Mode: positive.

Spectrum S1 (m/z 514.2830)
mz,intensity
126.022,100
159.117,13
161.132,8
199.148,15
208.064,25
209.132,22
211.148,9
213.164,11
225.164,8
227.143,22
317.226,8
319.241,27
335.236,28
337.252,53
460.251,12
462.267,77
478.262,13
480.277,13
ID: Tentatively CC(CCC(=O)NCCS(=O)(=O)O)C1CCC2C3C(O)CC4CC(=O)CCC4(C)C3CC(O)C12C or a related isomer (C26H43NO7S, [M+H]+). This scan alone may not settle the call. Estimated probability 0.67. It comes off at 3.1 min.
Assigned peaks: m/z 126.022 C2H8NO3S+; m/z 159.117 C12H15+; m/z 161.132 C12H17+; m/z 199.148 C15H19+; m/z 208.064 C7H14NO4S+; m/z 209.132 C16H17+; m/z 211.148 C16H19+; m/z 213.164 C16H21+; m/z 225.164 C17H21+; m/z 227.143 C16H19O+; m/z 317.226 C24H29+ loss of C2H15NO7S; m/z 319.241 C24H31+ loss of C2H13NO7S; m/z 335.236 C24H31O+ loss of C2H13NO6S; m/z 337.252 C24H33O+ loss of C2H11NO6S; m/z 460.251 C26H38NO4S+ loss of 3 H2O; m/z 478.262 C26H40NO5S+ loss of 2 H2O

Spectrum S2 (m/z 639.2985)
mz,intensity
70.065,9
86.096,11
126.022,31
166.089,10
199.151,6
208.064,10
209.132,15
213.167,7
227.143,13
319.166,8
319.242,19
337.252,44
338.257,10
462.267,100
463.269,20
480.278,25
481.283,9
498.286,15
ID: Ion formula probably C28H51N2O10S2+. Estimated probability 0.59. It comes off at 3.2 min.
Assigned peaks: m/z 70.065 C4H8N+; m/z 86.096 C5H12N+; m/z 126.022 C2H8NO3S+; m/z 166.089 C6H16NO2S+; m/z 199.151 C12H23S+; m/z 208.064 C7H14NO4S+; m/z 213.167 C13H25S+; m/z 227.143 C16H19O+; m/z 319.166 C17H23N2O4+; m/z 498.286 C26H44NO6S+ loss of C2H7NO4S
Structure candidates for C28H50N2O10S2 [M+H]+, most likely first: CC(CCC(=O)NCCS(=O)(=O)O)C1CCC2C3C(O)CC4CC(OS(=O)(=O)OCCN)CCC4(C)C3CC(O)C12C (in silico), p=0.10; something else, p=0.90

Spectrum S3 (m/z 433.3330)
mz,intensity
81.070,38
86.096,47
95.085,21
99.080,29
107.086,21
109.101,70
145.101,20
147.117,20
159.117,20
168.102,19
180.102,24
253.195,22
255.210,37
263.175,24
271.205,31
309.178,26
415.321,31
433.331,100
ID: Precursor loses H2O to 415.321. By mass alone: 159.117 C12H15+, 147.117 C11H15+, 145.101 C11H13+, 109.101 C8H13+, 107.086 C8H11+, 95.085 C7H11+, 86.096 C5H12N+, 81.070 C6H9+. Commonly read as 86.096 (leucine or isoleucine immonium), though other structures fit. It comes off at 3.2 min.

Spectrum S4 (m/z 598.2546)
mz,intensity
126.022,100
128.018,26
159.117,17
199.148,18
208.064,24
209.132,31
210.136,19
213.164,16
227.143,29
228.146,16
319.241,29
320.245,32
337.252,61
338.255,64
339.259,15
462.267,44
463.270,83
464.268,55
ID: By mass alone: 159.117 C12H15+. It comes off at 3.1 min.

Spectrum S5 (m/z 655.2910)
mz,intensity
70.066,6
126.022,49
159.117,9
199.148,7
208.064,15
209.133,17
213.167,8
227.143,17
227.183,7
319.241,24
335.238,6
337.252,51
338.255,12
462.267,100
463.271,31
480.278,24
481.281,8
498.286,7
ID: C28H51N2O11S2+; most likely C28H47NO11S2 as [M+NH4]+. No structure assigned. Estimated probability 0.75. It comes off at 3.1 min.
Assigned peaks: m/z 70.066 C4H8N+; m/z 126.022 C2H8NO3S+; m/z 159.117 C12H15+; m/z 199.148 C15H19+; m/z 208.064 C7H14NO4S+; m/z 213.167 C13H25S+; m/z 227.143 C16H19O+; m/z 227.183 C14H27S+

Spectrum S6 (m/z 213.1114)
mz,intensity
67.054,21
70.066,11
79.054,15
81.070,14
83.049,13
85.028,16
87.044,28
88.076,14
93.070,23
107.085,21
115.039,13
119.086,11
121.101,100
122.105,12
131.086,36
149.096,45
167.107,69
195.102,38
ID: Precursor loses H2O to 195.102, CH2O2 to 167.107, CH2O2 + H2O to 149.096, C6H10O4 to 67.054. By mass alone: 121.101 C9H13+, 119.086 C9H11+, 115.039 C5H7O3+, 107.085 C8H11+, 93.070 C7H9+, 88.076 C4H10NO+, 87.044 C4H7O2+, 85.028 C4H5O2+, 81.070 C6H9+, 79.054 C6H7+, 70.066 C4H8N+, 67.054 C5H7+. It comes off at 3.1 min.

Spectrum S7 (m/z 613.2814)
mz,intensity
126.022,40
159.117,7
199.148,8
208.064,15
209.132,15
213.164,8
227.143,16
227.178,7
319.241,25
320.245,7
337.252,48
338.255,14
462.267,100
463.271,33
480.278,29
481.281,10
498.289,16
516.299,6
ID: Tentatively 3-Sulfocholyltaurine, CC(CCC(=O)NCCS(=O)(=O)O)C1CCC2C3C(O)CC4CC(OS(=O)(=O)O)CCC4(C)C3CC(O)C12C or a related isomer (C26H45NO10S2, [M+NH4]+). Estimated probability 0.52. It comes off at 3.1 min.
Assigned peaks: m/z 126.022 C2H8NO3S+; m/z 159.117 C12H15+; m/z 199.148 C15H19+; m/z 208.064 C7H14NO4S+; m/z 213.164 C16H21+; m/z 227.143 C16H19O+; m/z 227.178 C17H23+; m/z 498.289 C23H48NO6S2+ loss of C3HNO4; m/z 516.299 C26H46NO7S+ loss of H3NO3S
Structure candidates for C26H45NO10S2 [M+NH4]+, most likely first: 3-Sulfocholyltaurine, CC(CCC(=O)NCCS(=O)(=O)O)C1CCC2C3C(O)CC4CC(OS(=O)(=O)O)CCC4(C)C3CC(O)C12C, p=0.23; CC(CCC(=O)NCCS(=O)(=O)O)C1CCC2C3C(OS(=O)(=O)O)CC4CC(O)CCC4(C)C3CC(O)C12C, p=0.14; CC(CCC(=O)NCCS(=O)(=O)O)C1CCC2C3C(O)CC4CC(O)CCC4(C)C3CC(OS(=O)(=O)O)C12C (in silico), p=0.03; something else, p=0.60

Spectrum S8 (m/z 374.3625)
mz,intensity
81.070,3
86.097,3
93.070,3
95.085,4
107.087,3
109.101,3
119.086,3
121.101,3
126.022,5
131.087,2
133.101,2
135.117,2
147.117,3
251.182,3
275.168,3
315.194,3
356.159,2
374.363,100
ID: Ion formula probably C22H48NO3+. The call may need more than this one scan. It comes off at 3.1 min.

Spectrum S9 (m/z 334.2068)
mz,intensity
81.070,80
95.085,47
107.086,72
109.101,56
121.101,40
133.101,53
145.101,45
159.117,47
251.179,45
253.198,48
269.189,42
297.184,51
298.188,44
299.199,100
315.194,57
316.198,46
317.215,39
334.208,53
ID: Ion formula probably C20H29O4+. The selected precursor is its M+1 isotope peak. Estimated probability 0.79. It comes off at 3.2 min.

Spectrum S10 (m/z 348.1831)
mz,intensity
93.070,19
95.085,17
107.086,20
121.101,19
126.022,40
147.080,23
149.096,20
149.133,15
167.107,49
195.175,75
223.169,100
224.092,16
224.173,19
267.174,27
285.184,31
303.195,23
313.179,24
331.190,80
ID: By mass alone: 149.133 C11H17+, 121.101 C9H13+, 107.086 C8H11+, 95.085 C7H11+, 93.070 C7H9+. It comes off at 3.2 min.

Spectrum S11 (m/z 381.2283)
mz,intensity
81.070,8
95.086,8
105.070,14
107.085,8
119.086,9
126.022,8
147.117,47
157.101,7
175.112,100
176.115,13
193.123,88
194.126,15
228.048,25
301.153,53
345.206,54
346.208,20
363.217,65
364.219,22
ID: C21H33O6+; most likely C21H32O6 as [M+H]+. No structure assigned. Estimated probability 0.74. It comes off at 3.2 min.
Assigned peaks: m/z 81.070 C6H9+; m/z 95.086 C7H11+; m/z 105.070 C8H9+; m/z 107.085 C8H11+; m/z 119.086 C9H11+; m/z 147.117 C11H15+; m/z 157.101 C12H13+; m/z 175.112 C12H15O+; m/z 193.123 C12H17O2+ loss of C9H16O4; m/z 345.206 C21H29O4+ loss of 2 H2O; m/z 363.217 C21H31O5+ loss of H2O

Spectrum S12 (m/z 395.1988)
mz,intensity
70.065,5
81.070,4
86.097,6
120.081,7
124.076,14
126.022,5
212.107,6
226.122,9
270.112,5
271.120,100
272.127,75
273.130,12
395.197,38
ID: Ion formula probably C23H27N2O4+. Estimated probability 0.81. It comes off at 3.2 min.
Assigned peaks: m/z 70.065 C4H8N+; m/z 81.070 C6H9+; m/z 86.097 C5H12N+; m/z 120.081 C8H10N+; m/z 124.076 C7H10NO+; m/z 212.107 C14H14NO+ loss of C9H13NO3; m/z 226.122 C15H16NO+ loss of C8H11NO3; m/z 270.112 C16H16NO3+ loss of C7H11NO; m/z 271.120 C16H17NO3+•; m/z 272.127 C16H18NO3+ loss of C7H9NO; m/z 395.197 precursor

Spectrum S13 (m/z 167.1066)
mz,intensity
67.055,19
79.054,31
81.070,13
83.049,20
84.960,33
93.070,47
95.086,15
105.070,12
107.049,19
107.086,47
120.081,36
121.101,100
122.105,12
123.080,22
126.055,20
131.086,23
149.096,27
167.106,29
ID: Ranked ion formulas (unconfirmed): C10H15O2+, score 0.88. If right, neutral C10H14O2, [M+H]+. Under C10H15O2+: fragment formulas: 149.096 C10H13O+, 131.086 C10H11+, 123.080 C8H11O+, 121.101 C9H13+, 107.086 C8H11+, 107.049 C7H7O+, 105.070 C8H9+, 95.086 C7H11+, 93.070 C7H9+, 83.049 C5H7O+, 81.070 C6H9+, 79.054 C6H7+, 67.055 C5H7+. Precursor loses H2O to 149.096, 2 H2O to 131.086, CH2O2 to 121.101, C2H4O2 to 107.086. It comes off at 3.1 min.

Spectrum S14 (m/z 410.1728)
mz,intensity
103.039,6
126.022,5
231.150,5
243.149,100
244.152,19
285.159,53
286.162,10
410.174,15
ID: Ion formula probably C19H28N3O5S+. Estimated probability 0.58. It comes off at 3.2 min.
Assigned peaks: m/z 103.039 C4H7O3+; m/z 126.022 C2H8NO3S+; m/z 231.150 C14H19N2O+ loss of C5H9NO4S; m/z 243.149 C15H19N2O+ loss of C4H9NO4S; m/z 285.159 C17H21N2O2+ loss of C2H7NO3S; m/z 410.174 precursor

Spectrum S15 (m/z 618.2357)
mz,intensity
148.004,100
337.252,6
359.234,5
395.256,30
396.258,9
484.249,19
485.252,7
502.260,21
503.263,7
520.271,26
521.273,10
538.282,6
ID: Tentatively 3-Sulfocholyltaurine, CC(CCC(=O)NCCS(=O)(=O)O)C1CCC2C3C(O)CC4CC(OS(=O)(=O)O)CCC4(C)C3CC(O)C12C or a related isomer (C26H45NO10S2, [M+Na]+). Class: Steroids and steroid derivatives. Estimated probability 0.52. It comes off at 3.2 min.
Assigned peaks: m/z 520.271 C26H43NNaO6S+ loss of H2O4S; m/z 538.282 C26H45NNaO7S+ loss of SO3
Structure candidates for C26H45NO10S2 [M+Na]+, most likely first: 3-Sulfocholyltaurine, CC(CCC(=O)NCCS(=O)(=O)O)C1CCC2C3C(O)CC4CC(OS(=O)(=O)O)CCC4(C)C3CC(O)C12C, p=0.14; CC(CCC(=O)NCCS(=O)(=O)O)C1CCC2C3C(OS(=O)(=O)O)CC4CC(O)CCC4(C)C3CC(O)C12C, p=0.09; CC(CCC(=O)NCCS(=O)(=O)O)C1CCC2C3C(OS(=O)(=O)O)C(O)C4CC(O)CCC4(C)C3CCC12C, p=0.07; something else, p=0.70

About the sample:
Organism: Mus musculus
Acquired on: Q-Exactive
Preparation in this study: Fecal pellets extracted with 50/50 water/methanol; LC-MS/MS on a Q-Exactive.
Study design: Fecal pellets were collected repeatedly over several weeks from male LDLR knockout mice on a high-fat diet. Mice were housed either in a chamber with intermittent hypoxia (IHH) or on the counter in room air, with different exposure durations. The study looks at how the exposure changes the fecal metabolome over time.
Extract: 50/50 water/methanol
Time: collection 12
Treatment: room air control
Material: feces
Dose: 8 weeks
Medium: high-fat diet
Cage: 4
Latitude and longitude as deposited: 32.84 N, 117.26 W
Genotype: LDLR knockout
Setting: On counter
Title: Mouse Fecal Metabolites
Accession: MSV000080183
